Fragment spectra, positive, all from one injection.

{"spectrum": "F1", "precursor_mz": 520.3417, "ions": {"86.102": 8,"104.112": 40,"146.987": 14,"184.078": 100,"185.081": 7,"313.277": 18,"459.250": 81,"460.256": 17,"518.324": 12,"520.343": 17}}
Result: Tentatively the lipid LPC 18:2 (C26H50NO7P, [M+H]+). RT 6.5 min.

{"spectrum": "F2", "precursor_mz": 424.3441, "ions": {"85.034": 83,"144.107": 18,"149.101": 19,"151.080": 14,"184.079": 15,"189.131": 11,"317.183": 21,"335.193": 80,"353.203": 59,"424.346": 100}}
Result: Best ion formula, uncertain: C25H46NO4+. Some main peaks are unassigned, so the spectrum may be mixed. RT 6.5 min.

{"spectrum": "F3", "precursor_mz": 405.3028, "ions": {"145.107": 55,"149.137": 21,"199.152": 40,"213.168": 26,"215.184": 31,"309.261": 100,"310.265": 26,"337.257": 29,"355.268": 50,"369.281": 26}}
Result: Losses from the precursor: 2 H2O to 369.281. Best ion formula, uncertain: C25H41O4+. A better scan would help confirm this. Some main peaks are unassigned, so the spectrum may be mixed. RT 6.6 min.

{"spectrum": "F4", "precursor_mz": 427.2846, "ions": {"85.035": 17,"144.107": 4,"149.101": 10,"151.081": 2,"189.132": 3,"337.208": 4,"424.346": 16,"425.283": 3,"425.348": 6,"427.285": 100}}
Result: Best ion formula, uncertain: C25H40NaO4+. Another ion of the same compound would help confirm this. RT 6.6 min.

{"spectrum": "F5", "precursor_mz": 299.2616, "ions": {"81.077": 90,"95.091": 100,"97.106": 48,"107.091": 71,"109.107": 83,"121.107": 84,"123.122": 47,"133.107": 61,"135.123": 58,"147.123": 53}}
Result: Best ion formula, uncertain: C18H35O3+. Another ion of the same compound would help confirm this. Some main peaks are unassigned, so the spectrum may be mixed. RT 6.6 min.

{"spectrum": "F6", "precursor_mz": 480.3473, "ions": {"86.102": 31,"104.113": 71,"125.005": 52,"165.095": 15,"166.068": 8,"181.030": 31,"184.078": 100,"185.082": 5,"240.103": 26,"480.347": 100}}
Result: The ion is C24H51NO6P+. A better scan would help confirm this. Some main peaks are unassigned, so the spectrum may be mixed. RT 6.7 min.

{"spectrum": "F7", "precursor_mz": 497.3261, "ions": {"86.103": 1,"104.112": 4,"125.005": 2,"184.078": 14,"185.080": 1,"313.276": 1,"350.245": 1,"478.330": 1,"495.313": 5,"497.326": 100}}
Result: Best ion formula, uncertain: C29H46NaO5+. A better scan would help confirm this. RT 6.8 min.

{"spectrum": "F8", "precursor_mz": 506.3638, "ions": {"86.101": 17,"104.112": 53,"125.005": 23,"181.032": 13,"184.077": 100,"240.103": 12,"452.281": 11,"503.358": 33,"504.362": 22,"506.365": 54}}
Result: The ion is C26H53NO6P+. A better scan would help confirm this. Some main peaks are unassigned, so the spectrum may be mixed. RT 6.9 min.

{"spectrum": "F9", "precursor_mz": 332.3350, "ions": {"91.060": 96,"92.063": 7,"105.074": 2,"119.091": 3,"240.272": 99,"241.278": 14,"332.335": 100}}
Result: Best ion formula, uncertain: C23H42N+. A better scan would help confirm this. Some main peaks are unassigned, so the spectrum may be mixed. RT 6.9 min.

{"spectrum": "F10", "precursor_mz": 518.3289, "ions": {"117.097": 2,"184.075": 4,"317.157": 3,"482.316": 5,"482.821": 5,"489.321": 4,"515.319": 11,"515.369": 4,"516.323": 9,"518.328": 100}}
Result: Best ion formula, uncertain: C26H49NO7P+. RT 7.0 min.

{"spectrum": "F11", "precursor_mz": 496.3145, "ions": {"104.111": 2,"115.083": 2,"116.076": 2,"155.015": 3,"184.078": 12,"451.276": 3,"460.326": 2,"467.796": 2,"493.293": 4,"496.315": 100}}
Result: Best ion formula, uncertain: C26H43N2O7+. The selected precursor is its M+1 isotope peak. RT 7.1 min.

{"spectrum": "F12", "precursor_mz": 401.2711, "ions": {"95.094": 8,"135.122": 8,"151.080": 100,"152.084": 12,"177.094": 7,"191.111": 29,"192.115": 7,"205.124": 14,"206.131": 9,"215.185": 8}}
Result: Best ion formula, uncertain: C25H37O4+. Some main peaks are unassigned, so the spectrum may be mixed. RT 7.1 min.

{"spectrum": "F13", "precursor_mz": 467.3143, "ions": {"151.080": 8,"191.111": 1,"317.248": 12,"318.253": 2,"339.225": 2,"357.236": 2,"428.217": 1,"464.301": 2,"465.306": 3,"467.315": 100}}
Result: Best ion formula, uncertain: C28H44NaO4+. A better scan would help confirm this. RT 7.1 min.

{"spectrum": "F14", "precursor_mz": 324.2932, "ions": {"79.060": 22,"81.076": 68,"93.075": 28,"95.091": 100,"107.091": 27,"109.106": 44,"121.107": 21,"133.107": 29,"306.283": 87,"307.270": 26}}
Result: Losses from the precursor: H2O to 306.283. The ion is C20H38NO2+. A better scan would help confirm this. Some main peaks are unassigned, so the spectrum may be mixed. RT 7.2 min.

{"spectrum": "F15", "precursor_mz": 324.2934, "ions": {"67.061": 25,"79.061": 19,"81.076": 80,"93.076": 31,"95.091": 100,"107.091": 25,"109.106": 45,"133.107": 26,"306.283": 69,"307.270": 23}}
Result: Losses from the precursor: H2O to 306.283. Best ion formula, uncertain: C20H38NO2+. A better scan would help confirm this. Some main peaks are unassigned, so the spectrum may be mixed. RT 7.2 min.

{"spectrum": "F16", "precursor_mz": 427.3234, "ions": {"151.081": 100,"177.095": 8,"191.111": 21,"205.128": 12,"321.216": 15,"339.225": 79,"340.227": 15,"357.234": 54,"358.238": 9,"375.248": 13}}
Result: Best ion formula, uncertain: C28H43O3+. Some main peaks are unassigned, so the spectrum may be mixed. RT 7.2 min.

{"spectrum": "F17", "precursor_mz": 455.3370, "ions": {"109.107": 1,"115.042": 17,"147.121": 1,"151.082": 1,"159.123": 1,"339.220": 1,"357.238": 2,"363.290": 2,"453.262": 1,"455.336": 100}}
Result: The ion is C24H48NaO6+. A better scan would help confirm this. RT 7.2 min.

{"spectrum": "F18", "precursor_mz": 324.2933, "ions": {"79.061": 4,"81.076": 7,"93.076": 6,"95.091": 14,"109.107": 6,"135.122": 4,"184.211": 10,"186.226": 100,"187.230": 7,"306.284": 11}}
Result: Losses from the precursor: H2O to 306.284. The ion is C20H38NO2+. Some main peaks are unassigned, so the spectrum may be mixed. RT 7.3 min.

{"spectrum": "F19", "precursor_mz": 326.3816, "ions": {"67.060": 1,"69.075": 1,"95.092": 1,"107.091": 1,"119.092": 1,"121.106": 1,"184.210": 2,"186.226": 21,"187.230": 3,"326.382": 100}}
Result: The ion is C22H48N+. A better scan would help confirm this. RT 7.5 min.

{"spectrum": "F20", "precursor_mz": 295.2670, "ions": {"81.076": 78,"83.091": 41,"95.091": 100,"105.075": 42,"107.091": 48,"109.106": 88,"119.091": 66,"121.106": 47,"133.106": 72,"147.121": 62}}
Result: Best ion formula, uncertain: C19H35O2+. Some main peaks are unassigned, so the spectrum may be mixed. RT 7.7 min.

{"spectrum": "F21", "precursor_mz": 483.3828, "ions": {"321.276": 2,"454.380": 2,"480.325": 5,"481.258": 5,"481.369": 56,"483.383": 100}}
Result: Best ion formula, uncertain: C30H52NaO3+. RT 8.1 min.

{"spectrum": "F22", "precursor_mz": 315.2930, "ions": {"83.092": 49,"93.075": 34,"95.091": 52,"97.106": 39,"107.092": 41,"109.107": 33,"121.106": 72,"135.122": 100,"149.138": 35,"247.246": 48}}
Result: Best ion formula, uncertain: C19H39O3+. Another ion of the same compound would help confirm this. Some main peaks are unassigned, so the spectrum may be mixed. RT 8.2 min.

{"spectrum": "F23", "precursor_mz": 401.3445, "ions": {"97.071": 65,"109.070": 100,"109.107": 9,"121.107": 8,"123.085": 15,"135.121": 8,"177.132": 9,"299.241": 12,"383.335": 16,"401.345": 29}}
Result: Losses from the precursor: H2O to 383.335. Likely formula C27H44O2 ([M+H]+, ion C27H45O2+). Some main peaks are unassigned, so the spectrum may be mixed. RT 8.2 min.

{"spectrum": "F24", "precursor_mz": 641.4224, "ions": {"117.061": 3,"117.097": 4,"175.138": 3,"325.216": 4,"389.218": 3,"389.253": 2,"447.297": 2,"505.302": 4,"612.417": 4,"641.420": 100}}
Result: Unassigned. RT 8.2 min.

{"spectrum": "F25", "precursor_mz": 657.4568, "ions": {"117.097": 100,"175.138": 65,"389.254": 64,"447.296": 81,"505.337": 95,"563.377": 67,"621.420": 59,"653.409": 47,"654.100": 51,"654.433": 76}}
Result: Best ion formula, uncertain: C34H66NaO10+. This spectrum alone may not be enough to confirm it. Some main peaks are unassigned, so the spectrum may be mixed. RT 9.6 min.

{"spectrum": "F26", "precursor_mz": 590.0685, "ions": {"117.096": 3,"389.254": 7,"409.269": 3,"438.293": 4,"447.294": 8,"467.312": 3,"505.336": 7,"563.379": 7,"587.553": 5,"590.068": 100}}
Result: Likely inorganic or metal-containing ion. A better scan would help confirm this. RT 10.0 min.

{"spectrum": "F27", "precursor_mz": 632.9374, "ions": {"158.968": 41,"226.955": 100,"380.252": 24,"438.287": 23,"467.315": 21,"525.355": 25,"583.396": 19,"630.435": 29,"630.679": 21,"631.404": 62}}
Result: Likely inorganic or metal-containing ion. A better scan would help confirm this. RT 11.8 min.

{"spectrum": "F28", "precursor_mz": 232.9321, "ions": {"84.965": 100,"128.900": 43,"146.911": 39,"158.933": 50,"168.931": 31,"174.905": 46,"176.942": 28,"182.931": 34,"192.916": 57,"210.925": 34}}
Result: Likely inorganic or metal-containing ion. RT 12.4 min.

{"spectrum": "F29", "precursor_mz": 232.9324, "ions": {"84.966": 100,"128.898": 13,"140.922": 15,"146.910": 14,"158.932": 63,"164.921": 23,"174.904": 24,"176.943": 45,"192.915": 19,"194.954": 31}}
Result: Likely inorganic or metal-containing ion. RT 12.5 min.

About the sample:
Sample origin: Mus musculus
Acquired on: impact
Run details: treatment: Trypanosoma cruzi infection (CL+Luc); material: feces; time: day 17 post-infection; method: LC-MS C18 positive ESI, maXis Impact; latitude and longitude as deposited: 32.84 N, 117.26 W; infection phase: post; health: Chagas disease (infected); extract: 50% methanol
